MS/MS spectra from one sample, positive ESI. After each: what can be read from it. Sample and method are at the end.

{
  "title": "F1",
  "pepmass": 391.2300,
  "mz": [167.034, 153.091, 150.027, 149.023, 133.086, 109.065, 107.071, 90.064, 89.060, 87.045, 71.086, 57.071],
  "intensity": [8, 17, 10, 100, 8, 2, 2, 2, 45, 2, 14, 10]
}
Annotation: Small ions: 89.060 C4H9O2+, 71.086 C5H11+, 57.071 C4H9+. Formula: undetermined. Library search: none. Retention 9.6 min.

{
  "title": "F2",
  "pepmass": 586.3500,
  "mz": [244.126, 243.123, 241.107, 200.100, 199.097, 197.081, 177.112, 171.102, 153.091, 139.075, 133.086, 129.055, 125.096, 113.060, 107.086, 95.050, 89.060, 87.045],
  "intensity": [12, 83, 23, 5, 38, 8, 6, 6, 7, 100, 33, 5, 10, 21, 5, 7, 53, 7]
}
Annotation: Small ions: 113.060 C6H9O2+, 95.050 C6H7O+, 89.060 C4H9O2+, 87.045 C4H7O2+. Candidate ion formulas, none certain: C30H53NO8P+, score 0.21. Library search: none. Retention 9.7 min.

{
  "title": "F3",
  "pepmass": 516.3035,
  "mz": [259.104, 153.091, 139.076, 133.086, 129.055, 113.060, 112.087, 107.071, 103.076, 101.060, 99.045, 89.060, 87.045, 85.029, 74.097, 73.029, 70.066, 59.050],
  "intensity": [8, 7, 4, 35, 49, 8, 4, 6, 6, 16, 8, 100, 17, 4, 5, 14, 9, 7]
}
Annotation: Small ions: 107.071 C4H11O3+, 103.076 C5H11O2+, 101.060 C5H9O2+, 99.045 C5H7O2+, 89.060 C4H9O2+, 87.045 C4H7O2+, 73.029 C3H5O2+, 70.066 C4H8N+, 59.050 C3H7O+. Candidate ion formulas, none certain: C22H46NO12+, score 0.25. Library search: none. Retention 9.7 min.

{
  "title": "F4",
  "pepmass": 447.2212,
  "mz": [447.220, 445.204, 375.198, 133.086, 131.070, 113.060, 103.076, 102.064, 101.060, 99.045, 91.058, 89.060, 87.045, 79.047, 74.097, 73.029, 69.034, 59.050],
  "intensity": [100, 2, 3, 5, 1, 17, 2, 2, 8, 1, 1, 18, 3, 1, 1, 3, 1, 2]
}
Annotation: Candidate ion formulas, none certain: C25H35O5S+, score 0.71. If C25H35O5S+: peaks explained: 375.198 C25H27O3+, 113.060 C6H9O2+, 103.076 C5H11O2+, 101.060 C5H9O2+, 87.045 C4H7O2+, 73.029 C3H5O2+, 59.050 C3H7O+. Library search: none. Retention 9.7 min.

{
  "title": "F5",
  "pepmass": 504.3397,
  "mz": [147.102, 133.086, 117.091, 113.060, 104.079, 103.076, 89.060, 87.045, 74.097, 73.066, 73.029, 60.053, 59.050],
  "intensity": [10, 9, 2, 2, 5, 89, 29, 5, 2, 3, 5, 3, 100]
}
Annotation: Tentatively COCCOCCOCCOCCOCCOCCOCCOCCOCCOCCOC or a related isomer (C22H46O11, [M+NH4]+). Retention 9.7 min.
Peak assignments: m/z 147.102 C7H15O3+; m/z 103.076 C5H11O2+; m/z 89.060 C4H9O2+; m/z 87.045 C4H7O2+; m/z 73.029 C3H5O2+; m/z 59.050 C3H7O+
Ranked candidates for C22H46O11 [M+NH4]+: COCCOCCOCCOCCOCCOCCOCCOCCOCCOCCOC 41%; other 59%

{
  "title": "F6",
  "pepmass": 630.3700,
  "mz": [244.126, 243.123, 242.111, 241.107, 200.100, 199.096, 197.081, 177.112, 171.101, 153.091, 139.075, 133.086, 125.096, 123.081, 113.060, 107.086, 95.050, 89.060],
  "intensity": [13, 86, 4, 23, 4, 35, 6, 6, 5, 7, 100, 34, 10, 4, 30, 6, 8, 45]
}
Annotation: Candidate ion formulas, none certain: C28H56NO14+, score 0.55. The first would be C28H52O14 as [M+NH4]+. If C28H56NO14+: peaks explained: 243.123 C12H19O5+, 241.107 C12H17O5+, 199.096 C10H15O4+, 197.081 C10H13O4+, 177.112 C8H17O4+, 171.101 C9H15O3+, 153.091 C9H13O2+, 139.075 C8H11O2+, 125.096 C8H13O+, 113.060 C6H9O2+, 107.086 C8H11+, 95.050 C6H7O+, 89.060 C4H9O2+. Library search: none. Retention 9.7 min.

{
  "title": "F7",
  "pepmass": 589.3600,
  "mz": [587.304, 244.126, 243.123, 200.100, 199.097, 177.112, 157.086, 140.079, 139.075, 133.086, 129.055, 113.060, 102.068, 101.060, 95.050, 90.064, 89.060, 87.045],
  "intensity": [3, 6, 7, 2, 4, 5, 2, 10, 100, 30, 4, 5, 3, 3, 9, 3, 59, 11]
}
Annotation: Candidate ion formulas, none certain: C30H53O11+, score 0.68; C31H49N4O7+, score 0.12. The first would be C30H52O11 as [M+H]+. If C30H53O11+: main product ions: 243.123 C12H19O5+, 199.097 C10H15O4+, 177.112 C8H17O4+, 139.075 C8H11O2+, 129.055 C6H9O3+, 113.060 C6H9O2+, 95.050 C6H7O+, 89.060 C4H9O2+, 87.045 C4H7O2+. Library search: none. Retention 9.6 min.

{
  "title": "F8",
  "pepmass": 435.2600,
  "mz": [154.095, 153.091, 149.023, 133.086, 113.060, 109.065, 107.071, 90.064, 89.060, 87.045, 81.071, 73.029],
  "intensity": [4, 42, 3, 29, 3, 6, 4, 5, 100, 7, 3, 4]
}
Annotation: Candidate ion formulas, none certain: C21H39O9+, score 0.87. The first would be C21H38O9 as [M+H]+. If C21H39O9+: assigned ions: 153.091 C9H13O2+, 109.065 C7H9O+, 89.060 C4H9O2+, 87.045 C4H7O2+. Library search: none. Retention 9.7 min.

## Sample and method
Organism: Theonella swinhoei
Acquired on: Q Exactive
Study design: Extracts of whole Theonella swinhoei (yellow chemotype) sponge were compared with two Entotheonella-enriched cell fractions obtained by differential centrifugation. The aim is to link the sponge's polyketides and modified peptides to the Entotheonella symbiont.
Run details: strain: yellow chemotype
Dataset: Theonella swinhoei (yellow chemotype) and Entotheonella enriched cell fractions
